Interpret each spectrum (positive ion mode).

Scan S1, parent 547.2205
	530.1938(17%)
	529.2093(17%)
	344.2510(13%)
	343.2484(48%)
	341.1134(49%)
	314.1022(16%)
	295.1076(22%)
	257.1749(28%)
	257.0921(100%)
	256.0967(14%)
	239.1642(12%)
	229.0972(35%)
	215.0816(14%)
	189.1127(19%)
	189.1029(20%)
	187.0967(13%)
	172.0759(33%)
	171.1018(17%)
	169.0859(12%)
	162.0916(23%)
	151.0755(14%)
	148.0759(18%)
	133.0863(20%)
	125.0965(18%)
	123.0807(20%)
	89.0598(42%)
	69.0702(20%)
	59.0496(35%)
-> Mass differences fit NH3 to 530.1938. Low-mass fragments fit 171.1018 C9H15O3+, 151.0755 C9H11O2+, 133.0863 C6H13O3+, 125.0965 C8H13O+, 123.0807 C8H11O+, 89.0598 C4H9O2+, 69.0702 C5H9+, 59.0496 C3H7O+. Ranked ion formulas (unconfirmed): C24H36N4NaO7S+ 0.48. Elutes at 283 s.

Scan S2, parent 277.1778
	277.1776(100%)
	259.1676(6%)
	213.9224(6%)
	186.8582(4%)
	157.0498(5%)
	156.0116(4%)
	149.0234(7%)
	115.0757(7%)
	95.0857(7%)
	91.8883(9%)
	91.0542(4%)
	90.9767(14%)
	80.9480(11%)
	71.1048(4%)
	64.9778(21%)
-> Ion formula C15H26NaO3+; adduct and structure open. This ion alone may not settle the call. Elutes at 288 s.

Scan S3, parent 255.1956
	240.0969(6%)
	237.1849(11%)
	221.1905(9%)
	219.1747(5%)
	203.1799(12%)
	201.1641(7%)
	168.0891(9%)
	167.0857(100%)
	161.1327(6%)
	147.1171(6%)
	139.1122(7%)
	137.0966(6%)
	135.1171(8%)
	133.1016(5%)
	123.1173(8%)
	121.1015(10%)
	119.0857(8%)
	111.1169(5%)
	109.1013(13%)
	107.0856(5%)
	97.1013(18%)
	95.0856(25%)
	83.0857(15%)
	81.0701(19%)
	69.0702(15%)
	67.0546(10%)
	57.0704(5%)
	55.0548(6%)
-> Ion formula C15H27O3+; adduct and structure open. Elutes at 288 s.
Peak formulas, by exact mass: m/z 55.0548 C4H7+; m/z 57.0704 C4H9+; m/z 67.0546 C5H7+; m/z 69.0702 C5H9+; m/z 81.0701 C6H9+; m/z 83.0857 C6H11+; m/z 95.0856 C7H11+; m/z 97.1013 C7H13+; m/z 107.0856 C8H11+; m/z 109.1013 C8H13+; m/z 111.1169 C8H15+; m/z 119.0857 C9H11+; m/z 121.1015 C9H13+; m/z 123.1173 C9H15+; m/z 133.1016 C10H13+; m/z 135.1171 C10H15+; m/z 137.0966 C9H13O+; m/z 139.1122 C9H15O+; m/z 161.1327 C12H17+ loss of C3H10O3; m/z 201.1641 C15H21+ loss of 3 H2O; m/z 219.1747 C15H23O+ loss of 2 H2O; m/z 237.1849 C15H25O2+ loss of H2O

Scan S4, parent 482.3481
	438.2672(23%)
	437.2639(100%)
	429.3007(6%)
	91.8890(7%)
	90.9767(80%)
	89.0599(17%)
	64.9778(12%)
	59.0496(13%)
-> Ion formula C27H48NO6+; adduct and structure open. A better scan would help confirm this. Some main peaks are unassigned, so the spectrum may be mixed. Elutes at 290 s.

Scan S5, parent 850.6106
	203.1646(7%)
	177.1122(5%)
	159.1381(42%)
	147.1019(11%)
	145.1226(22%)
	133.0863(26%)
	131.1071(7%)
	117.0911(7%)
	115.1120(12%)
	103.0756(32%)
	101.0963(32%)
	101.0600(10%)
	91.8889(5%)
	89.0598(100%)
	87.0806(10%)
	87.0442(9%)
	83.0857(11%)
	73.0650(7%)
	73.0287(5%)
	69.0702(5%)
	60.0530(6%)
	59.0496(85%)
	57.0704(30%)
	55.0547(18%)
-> Best ion formula, uncertain: C41H88NO16+. Elutes at 291 s.
Peak formulas, by exact mass: m/z 55.0547 C4H7+; m/z 57.0704 C4H9+; m/z 59.0496 C3H7O+; m/z 69.0702 C5H9+; m/z 73.0287 C3H5O2+; m/z 73.0650 C4H9O+; m/z 83.0857 C6H11+; m/z 87.0442 C4H7O2+; m/z 87.0806 C5H11O+; m/z 89.0598 C4H9O2+; m/z 101.0600 C5H9O2+; m/z 101.0963 C6H13O+; m/z 103.0756 C5H11O2+; m/z 115.1120 C7H15O+; m/z 117.0911 C6H13O2+; m/z 131.1071 C7H15O2+; m/z 133.0863 C6H13O3+; m/z 145.1226 C8H17O2+; m/z 147.1019 C7H15O3+; m/z 159.1381 C9H19O2+; m/z 177.1122 C8H17O4+; m/z 203.1646 C11H23O3+

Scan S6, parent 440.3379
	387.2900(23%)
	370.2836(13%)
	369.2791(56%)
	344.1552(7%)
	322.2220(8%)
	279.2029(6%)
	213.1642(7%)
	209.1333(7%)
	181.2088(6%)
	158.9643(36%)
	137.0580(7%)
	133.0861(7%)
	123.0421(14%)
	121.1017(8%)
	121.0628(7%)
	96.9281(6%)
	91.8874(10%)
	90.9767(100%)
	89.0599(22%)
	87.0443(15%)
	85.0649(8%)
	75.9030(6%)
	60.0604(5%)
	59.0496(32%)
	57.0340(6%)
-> Best ion formula, uncertain: C25H46NO5+. A better scan would help confirm this. Elutes at 292 s.

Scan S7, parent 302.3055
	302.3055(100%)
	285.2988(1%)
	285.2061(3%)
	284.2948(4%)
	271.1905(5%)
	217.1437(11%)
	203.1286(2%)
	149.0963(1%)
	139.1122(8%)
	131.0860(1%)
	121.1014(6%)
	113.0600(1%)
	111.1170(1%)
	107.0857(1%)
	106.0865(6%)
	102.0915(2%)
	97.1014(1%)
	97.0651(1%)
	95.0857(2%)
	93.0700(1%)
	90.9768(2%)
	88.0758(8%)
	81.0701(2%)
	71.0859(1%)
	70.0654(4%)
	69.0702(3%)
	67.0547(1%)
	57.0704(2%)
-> Ion formula C18H40NO2+; adduct and structure open. Elutes at 292 s.
Peak formulas, by exact mass: m/z 57.0704 C4H9+; m/z 67.0547 C5H7+; m/z 69.0702 C5H9+; m/z 71.0859 C5H11+; m/z 81.0701 C6H9+; m/z 93.0700 C7H9+; m/z 95.0857 C7H11+; m/z 97.0651 C6H9O+; m/z 97.1014 C7H13+; m/z 107.0857 C8H11+; m/z 111.1170 C8H15+; m/z 121.1014 C9H13+; m/z 139.1122 C9H15O+; m/z 284.2948 C18H38NO+ loss of H2O; m/z 302.3055 precursor

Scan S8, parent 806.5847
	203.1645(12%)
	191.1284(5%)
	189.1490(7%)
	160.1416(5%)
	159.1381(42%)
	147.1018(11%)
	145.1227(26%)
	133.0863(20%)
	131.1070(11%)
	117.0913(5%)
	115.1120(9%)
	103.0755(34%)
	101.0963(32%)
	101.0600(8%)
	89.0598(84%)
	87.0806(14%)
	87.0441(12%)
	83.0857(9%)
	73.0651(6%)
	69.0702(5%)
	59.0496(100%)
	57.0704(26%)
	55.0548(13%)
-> Ion C39H84NO15+, likely [M+NH4]+ of C39H80O15; structure open. Class: Organooxygen compounds. Elutes at 292 s.
Peak formulas, by exact mass: m/z 55.0548 C4H7+; m/z 57.0704 C4H9+; m/z 59.0496 C3H7O+; m/z 69.0702 C5H9+; m/z 73.0651 C4H9O+; m/z 83.0857 C6H11+; m/z 87.0441 C4H7O2+; m/z 87.0806 C5H11O+; m/z 89.0598 C4H9O2+; m/z 101.0600 C5H9O2+; m/z 101.0963 C6H13O+; m/z 103.0755 C5H11O2+; m/z 115.1120 C7H15O+; m/z 117.0913 C6H13O2+; m/z 131.1070 C7H15O2+; m/z 133.0863 C6H13O3+; m/z 145.1227 C8H17O2+; m/z 147.1018 C7H15O3+; m/z 159.1381 C9H19O2+; m/z 189.1490 C10H21O3+; m/z 191.1284 C9H19O4+; m/z 203.1645 C11H23O3+

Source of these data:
Source: Homo sapiens
Acquired on: Q Exactive
Study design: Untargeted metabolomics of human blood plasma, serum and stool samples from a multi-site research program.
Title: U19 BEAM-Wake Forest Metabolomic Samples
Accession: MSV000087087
